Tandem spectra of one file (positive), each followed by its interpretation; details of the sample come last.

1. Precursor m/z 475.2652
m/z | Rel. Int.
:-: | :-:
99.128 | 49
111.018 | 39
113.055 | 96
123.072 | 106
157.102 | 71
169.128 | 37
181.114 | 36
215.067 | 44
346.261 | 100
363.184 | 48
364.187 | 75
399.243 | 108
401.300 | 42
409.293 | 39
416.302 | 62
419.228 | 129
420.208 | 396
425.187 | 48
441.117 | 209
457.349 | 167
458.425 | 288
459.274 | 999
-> Tentative composition C25H40NaO7+. Retention time: 6.0 min.

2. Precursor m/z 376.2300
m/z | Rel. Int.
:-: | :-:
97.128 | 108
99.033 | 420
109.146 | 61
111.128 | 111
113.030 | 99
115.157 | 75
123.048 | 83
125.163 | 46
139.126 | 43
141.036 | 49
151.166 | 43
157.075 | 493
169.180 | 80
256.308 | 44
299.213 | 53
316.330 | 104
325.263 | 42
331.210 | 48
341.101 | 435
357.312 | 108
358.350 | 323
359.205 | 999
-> Losses from the precursor: NH3 to 359.205. By mass alone: 157.075 C10H9N2+. Retention time: 11.6 min.

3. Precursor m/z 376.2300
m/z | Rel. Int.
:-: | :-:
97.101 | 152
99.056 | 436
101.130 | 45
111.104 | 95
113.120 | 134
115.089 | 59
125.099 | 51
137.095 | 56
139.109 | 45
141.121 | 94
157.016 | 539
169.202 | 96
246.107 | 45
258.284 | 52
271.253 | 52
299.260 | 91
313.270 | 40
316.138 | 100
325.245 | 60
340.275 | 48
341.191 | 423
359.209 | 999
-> By mass alone: 99.056 C4H7N2O+, 97.101 C7H13+. Retention time: 14.7 min.

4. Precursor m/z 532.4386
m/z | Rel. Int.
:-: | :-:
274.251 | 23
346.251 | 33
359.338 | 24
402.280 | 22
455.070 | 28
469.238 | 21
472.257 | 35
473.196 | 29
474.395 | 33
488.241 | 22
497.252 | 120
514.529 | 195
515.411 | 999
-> Formula candidates: C30H62NO4S+ 0.30; C33H58NO4+ 0.29. Losses from the precursor: NH3 to 515.411. Retention time: 21.4 min.

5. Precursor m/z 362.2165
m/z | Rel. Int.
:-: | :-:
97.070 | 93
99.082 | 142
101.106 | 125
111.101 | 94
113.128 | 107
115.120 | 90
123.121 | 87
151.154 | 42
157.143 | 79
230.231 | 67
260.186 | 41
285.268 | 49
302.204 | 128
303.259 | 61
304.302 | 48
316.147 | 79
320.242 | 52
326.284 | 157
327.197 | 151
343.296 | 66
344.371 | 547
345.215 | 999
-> Composition C17H32NO7+; not identified further. A better scan would help confirm this. Retention time: 22.7 min.

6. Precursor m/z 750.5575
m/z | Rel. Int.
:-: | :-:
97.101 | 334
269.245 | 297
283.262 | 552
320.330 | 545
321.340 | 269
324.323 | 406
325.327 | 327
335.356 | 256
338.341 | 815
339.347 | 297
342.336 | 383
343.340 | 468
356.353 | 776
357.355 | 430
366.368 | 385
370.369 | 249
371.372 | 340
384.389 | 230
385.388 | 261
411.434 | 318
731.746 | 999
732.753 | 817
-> By mass alone: 97.101 C7H13+. Retention time: 27.2 min.

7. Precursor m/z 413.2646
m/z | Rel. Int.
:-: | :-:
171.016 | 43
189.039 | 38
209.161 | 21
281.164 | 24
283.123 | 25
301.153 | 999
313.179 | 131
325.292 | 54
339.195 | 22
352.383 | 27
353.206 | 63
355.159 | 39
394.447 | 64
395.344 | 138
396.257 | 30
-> Tentative composition C24H38NaO4+. A better scan would help confirm this. Retention time: 29.1 min.

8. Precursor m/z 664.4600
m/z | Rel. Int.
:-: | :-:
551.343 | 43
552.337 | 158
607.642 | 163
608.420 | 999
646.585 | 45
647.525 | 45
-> Tentative composition C42H64O4P+. The selected precursor is its M+1 isotope peak. Retention time: 30.2 min.

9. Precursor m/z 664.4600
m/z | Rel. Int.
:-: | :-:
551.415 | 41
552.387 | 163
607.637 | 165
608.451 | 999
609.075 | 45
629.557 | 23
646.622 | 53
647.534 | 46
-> Formula candidates: C34H66NO11+ 0.09. Retention time: 31.9 min.

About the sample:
Instrument: LTQ Velos ETD
Sample: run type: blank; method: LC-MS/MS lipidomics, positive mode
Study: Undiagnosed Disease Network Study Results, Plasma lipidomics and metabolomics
